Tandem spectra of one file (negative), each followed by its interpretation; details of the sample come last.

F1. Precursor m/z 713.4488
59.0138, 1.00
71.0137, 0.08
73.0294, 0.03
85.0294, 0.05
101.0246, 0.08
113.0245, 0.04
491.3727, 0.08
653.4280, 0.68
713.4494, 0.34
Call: Mass differences fit C2H4O2 to 653.4280. Tentative formulas, best first: C38H65O12- (score 0.89, explains 89%). Assuming C38H65O12-: peaks explained: 653.4280 C36H61O10-, 113.0245 C5H5O3-, 101.0246 C4H5O3-, 85.0294 C4H5O2-, 71.0137 C3H3O2-, 59.0138 C2H3O2-. Collision energy 27.5.

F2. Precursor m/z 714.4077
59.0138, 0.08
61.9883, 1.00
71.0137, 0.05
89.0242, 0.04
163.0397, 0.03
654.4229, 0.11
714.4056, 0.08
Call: Tentative formulas, best first: C36H60NO13- (score 0.76, explains 97%). Assuming C36H60NO13-: peaks explained: 89.0242 C3H5O3-, 71.0137 C3H3O2-, 59.0138 C2H3O2-. Collision energy 27.5.

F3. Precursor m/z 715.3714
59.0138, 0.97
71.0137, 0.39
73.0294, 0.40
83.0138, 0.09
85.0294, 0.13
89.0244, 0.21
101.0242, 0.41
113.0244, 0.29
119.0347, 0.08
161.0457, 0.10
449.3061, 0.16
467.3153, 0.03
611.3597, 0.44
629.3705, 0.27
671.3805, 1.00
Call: Mass differences fit C3H2O3 to 629.3705. Small ions: 161.0457 C6H9O5-, 113.0244 C5H5O3-, 101.0242 C4H5O3-, 89.0244 C3H5O3-, 85.0294 C4H5O2-, 83.0138 C4H3O2-, 73.0294 C3H5O2-, 71.0137 C3H3O2-, 59.0138 C2H3O2-. Possible markers: 113.0244 (hexuronic acid or hexose fragment), 89.0244 (lactate). Tentative formulas, best first: C39H55O12- (score 0.34, explains 96%). Collision energy 27.5.

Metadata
Study organism: Astragalus membranaceus
MS platform: Q Exactive
Data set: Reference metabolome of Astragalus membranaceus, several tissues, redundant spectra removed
